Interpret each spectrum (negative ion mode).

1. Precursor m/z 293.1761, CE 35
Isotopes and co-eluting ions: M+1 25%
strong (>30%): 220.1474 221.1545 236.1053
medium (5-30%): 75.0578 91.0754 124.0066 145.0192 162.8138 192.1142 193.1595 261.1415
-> [M-H]- of C17H26O4; a weak lead is CC(C)(C)C1=CC(O)(CCC(=O)O)C=C(C(C)(C)C)C1=O or something close to it. Retention 489 s.
Possible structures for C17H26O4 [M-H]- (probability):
- CC(C)(C)C1=CC(O)(CCC(=O)O)C=C(C(C)(C)C)C1=O: 0.33
- 2-(3,5-ditert-butyl-4-hydroxyphenoxy)propanoic acid, CC(Oc1cc(C(C)(C)C)c(O)c(C(C)(C)C)c1)C(=O)O: 0.10
- not listed: 0.57
Peak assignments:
- m/z 91.0754 C4H11O2-
- m/z 193.1595 C13H21O-
- m/z 221.1545 C14H21O2- loss of C3H4O2

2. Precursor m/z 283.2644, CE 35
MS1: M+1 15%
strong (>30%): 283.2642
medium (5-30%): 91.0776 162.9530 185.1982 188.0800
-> Tentative composition C18H35O2-. Retention 494 s.

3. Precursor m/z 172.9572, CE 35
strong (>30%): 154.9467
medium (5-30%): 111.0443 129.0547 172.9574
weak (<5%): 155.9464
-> Mass differences fit H2O to 154.9467. Tentative formulas, best first: C7H3Cl2O- 0.78. The first would be C7H4Cl2O as [M-H]-. The spectrum may be mixed. Retention 496 s.

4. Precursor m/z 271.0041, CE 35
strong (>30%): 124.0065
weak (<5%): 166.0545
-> Tentative composition C4H12N2NaO6S2-. Another ion of the same compound would help confirm this. Retention 498 s.
Peak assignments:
- m/z 124.0065 C2H6NO3S-

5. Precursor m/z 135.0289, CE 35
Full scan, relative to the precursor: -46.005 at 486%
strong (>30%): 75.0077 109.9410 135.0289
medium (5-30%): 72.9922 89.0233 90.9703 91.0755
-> Mass differences fit CH2O2 to 89.0233, C2H4O2 to 75.0077. Small ions: 89.0233 C3H5O3-, 75.0077 C2H3O3-, 72.9922 C2HO3-. Commonly read as 89.0233 (lactate), though other structures fit. Retention 507 s.

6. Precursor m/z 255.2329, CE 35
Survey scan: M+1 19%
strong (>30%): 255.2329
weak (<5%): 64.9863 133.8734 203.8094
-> Tentative composition C16H31O2-. Retention 509 s.

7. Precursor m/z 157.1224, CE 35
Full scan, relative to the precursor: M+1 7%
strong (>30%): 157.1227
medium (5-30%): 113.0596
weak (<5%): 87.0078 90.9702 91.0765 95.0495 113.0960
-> Tentative formulas, best first: C9H17O2- 0.68. The first would be C9H18O2 as [M-H]-. Assuming C9H17O2-: fragment formulas: 113.0960 C7H13O-, 113.0596 C6H9O2-, 95.0495 C6H7O-, 91.0765 C4H11O2-. Retention 511 s.

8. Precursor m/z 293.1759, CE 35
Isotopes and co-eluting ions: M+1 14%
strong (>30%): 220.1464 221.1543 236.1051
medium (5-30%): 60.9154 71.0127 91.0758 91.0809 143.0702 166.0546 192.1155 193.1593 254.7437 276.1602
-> [M-H]- of C17H26O4; a weak lead is CC(C)(C)C1=CC(O)(CCC(=O)O)C=C(C(C)(C)C)C1=O or something close to it. Retention 512 s.
Possible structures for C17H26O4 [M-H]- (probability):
- CC(C)(C)C1=CC(O)(CCC(=O)O)C=C(C(C)(C)C)C1=O: 0.33
- 2-(3,5-ditert-butyl-4-hydroxyphenoxy)propanoic acid, CC(Oc1cc(C(C)(C)C)c(O)c(C(C)(C)C)c1)C(=O)O: 0.10
- not listed: 0.57
Peak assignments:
- m/z 71.0127 C3H3O2-
- m/z 91.0758 C4H11O2-
- m/z 143.0702 C7H11O3-
- m/z 193.1593 C13H21O-
- m/z 221.1543 C14H21O2- loss of C3H4O2

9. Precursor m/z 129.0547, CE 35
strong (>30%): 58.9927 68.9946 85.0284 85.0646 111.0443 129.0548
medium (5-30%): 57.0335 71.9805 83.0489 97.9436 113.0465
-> Tentative composition C6H9O3-. The spectrum may be mixed. Retention 521 s.
Peak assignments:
- m/z 57.0335 C3H5O- loss of C3H4O2
- m/z 83.0489 C5H7O- loss of CH2O2
- m/z 85.0284 C4H5O2- loss of C2H4O
- m/z 85.0646 C5H9O- loss of CO2
- m/z 111.0443 C6H7O2- loss of H2O
- m/z 129.0548 C6H9O3- (precursor)

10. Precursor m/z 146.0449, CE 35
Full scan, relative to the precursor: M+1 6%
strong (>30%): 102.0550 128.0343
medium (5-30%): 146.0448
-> Tentatively glutamic acid, NC(CCC(=O)O)C(=O)O (C5H9NO4, [M-H]-). Likely class: Carboxylic acids and derivatives. Retention 524 s.
Possible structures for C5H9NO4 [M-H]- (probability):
- glutamic acid, NC(CCC(=O)O)C(=O)O: 0.64
- not listed: 0.36
Peak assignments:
- m/z 102.0550 C4H8NO2- loss of CO2
- m/z 128.0343 C5H6NO3- loss of H2O
- m/z 146.0448 C5H8NO4- (precursor)

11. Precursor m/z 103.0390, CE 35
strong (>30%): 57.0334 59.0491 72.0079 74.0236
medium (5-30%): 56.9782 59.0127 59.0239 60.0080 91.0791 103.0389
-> Mass differences fit CO2 to 59.0491, CH2O2 to 57.0334. Small ions: 74.0236 C2H4NO2-, 72.0079 C2H2NO2-, 59.0491 C3H7O-, 59.0127 C2H3O2-, 57.0334 C3H5O-. Commonly read as 74.0236 (glycinate), though other structures fit. Retention 530 s.

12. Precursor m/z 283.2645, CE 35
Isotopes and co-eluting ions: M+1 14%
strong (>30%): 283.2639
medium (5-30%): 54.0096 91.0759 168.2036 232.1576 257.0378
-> Tentative composition C18H35O2-. Retention 530 s.

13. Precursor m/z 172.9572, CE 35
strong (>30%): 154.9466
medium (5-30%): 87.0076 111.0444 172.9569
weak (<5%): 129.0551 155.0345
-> Reads as inorganic or metal-containing ion. Retention 533 s.

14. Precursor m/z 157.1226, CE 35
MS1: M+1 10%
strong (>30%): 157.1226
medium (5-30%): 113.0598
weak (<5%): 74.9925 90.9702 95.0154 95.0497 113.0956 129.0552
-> Tentative formulas, best first: C9H17O2- 0.57. The first would be C9H18O2 as [M-H]-. Assuming C9H17O2-: peaks explained: 113.0598 C6H9O2-, 95.0497 C6H7O-. Retention 535 s.

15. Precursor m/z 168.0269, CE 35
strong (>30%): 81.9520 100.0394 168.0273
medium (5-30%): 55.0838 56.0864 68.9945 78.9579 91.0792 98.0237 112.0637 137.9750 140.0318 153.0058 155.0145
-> Likely glutamic acid, NC(CCC(=O)O)C(=O)O (C5H9NO4, [M+Na-2H]-). Likely class: Carboxylic acids and derivatives. Another ion of the same compound would help confirm this. Retention 535 s.
Peak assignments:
- m/z 68.9945 CH2NaO2- loss of C4H5NO2
- m/z 140.0318 C4H7NNaO3- loss of CO
- m/z 168.0273 C5H7NNaO4- (precursor)

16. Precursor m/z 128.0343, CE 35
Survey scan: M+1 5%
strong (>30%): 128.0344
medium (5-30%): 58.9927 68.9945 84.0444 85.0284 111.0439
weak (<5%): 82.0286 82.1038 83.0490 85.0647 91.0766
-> The ion is C5H6NO3-. Another ion of the same compound would help confirm this. Retention 537 s.

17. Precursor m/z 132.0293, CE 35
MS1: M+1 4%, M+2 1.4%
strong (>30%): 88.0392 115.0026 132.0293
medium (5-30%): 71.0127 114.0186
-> [M-H]- of C4H7NO4; probably Aspartic acid, NC(CC(=O)O)C(=O)O or a near isomer. Likely class: Carboxylic acids and derivatives. Retention 539 s.
Possible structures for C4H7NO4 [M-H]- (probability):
- Aspartic acid, NC(CC(=O)O)C(=O)O: 0.41
- not listed: 0.59
Peak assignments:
- m/z 71.0127 C3H3O2- loss of CH3NO2
- m/z 88.0392 C3H6NO2- loss of CO2
- m/z 114.0186 C4H4NO3- loss of H2O
- m/z 115.0026 C4H3O4- loss of NH3
- m/z 132.0293 C4H6NO4- (precursor)

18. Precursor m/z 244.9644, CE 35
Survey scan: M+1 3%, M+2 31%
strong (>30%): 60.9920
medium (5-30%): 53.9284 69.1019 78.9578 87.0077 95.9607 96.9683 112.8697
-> Tentative formulas, best first: C4H7O8P2- 0.26. Retention 541 s.

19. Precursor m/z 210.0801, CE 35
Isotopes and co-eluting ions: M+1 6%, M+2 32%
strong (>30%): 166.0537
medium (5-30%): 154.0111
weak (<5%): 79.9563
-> Tentative formulas, best first: C7H16NO4S- 0.44. Retention 543 s.

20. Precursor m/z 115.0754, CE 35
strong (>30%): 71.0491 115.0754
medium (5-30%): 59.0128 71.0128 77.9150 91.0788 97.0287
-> Small ions: 71.0128 C3H3O2-, 59.0128 C2H3O2-. Tentative formulas, best first: C6H11O2- 0.48. The spectrum may be mixed. Retention 544 s.

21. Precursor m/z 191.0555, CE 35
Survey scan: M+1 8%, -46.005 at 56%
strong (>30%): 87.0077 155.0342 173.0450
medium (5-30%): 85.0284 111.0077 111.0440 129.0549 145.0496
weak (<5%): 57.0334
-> Tentative composition C7H11O6-. Retention 546 s.
Peak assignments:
- m/z 57.0334 C3H5O-
- m/z 85.0284 C4H5O2-
- m/z 87.0077 C3H3O3-
- m/z 111.0077 C5H3O3- loss of C2H8O3
- m/z 111.0440 C6H7O2- loss of CH4O4
- m/z 129.0549 C6H9O3- loss of CH2O3
- m/z 145.0496 C6H9O4- loss of CH2O2
- m/z 155.0342 C7H7O4- loss of 2 H2O
- m/z 173.0450 C7H9O5- loss of H2O

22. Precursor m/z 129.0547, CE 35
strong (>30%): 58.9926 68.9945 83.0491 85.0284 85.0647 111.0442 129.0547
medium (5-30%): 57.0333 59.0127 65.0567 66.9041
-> Tentative composition C6H9O3-. The spectrum may be mixed. Retention 548 s.
Peak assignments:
- m/z 57.0333 C3H5O- loss of C3H4O2
- m/z 59.0127 C2H3O2- loss of C4H6O
- m/z 83.0491 C5H7O- loss of CH2O2
- m/z 85.0284 C4H5O2- loss of C2H4O
- m/z 85.0647 C5H9O- loss of CO2
- m/z 111.0442 C6H7O2- loss of H2O
- m/z 129.0547 C6H9O3- (precursor)

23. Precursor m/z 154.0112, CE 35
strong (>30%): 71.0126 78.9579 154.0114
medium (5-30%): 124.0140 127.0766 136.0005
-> Tentatively Aspartic acid, NC(CC(=O)O)C(=O)O (C4H7NO4, [M+Na-2H]-). Likely class: Carboxylic acids and derivatives. Another ion of the same compound would help confirm this. Retention 548 s.
Peak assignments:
- m/z 136.0005 C4H3NNaO3- loss of H2O
- m/z 154.0114 C4H5NNaO4- (precursor)

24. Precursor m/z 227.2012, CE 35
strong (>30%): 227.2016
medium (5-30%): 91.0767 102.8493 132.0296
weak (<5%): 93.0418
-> Tentative composition C14H27O2-. The spectrum may be mixed. Retention 550 s.

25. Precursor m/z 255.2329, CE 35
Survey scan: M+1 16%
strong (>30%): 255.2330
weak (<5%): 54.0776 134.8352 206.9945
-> Tentative composition C16H31O2-. Retention 555 s.

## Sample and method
Source: Mus musculus
Mass spectrometer: Thermo Q Exactive Orbitrap
Treatment: IL-2 and IL-15 stimulation
Material: primary NK cells from spleen
Data set: Primary human and mouse NK cell metabolomics
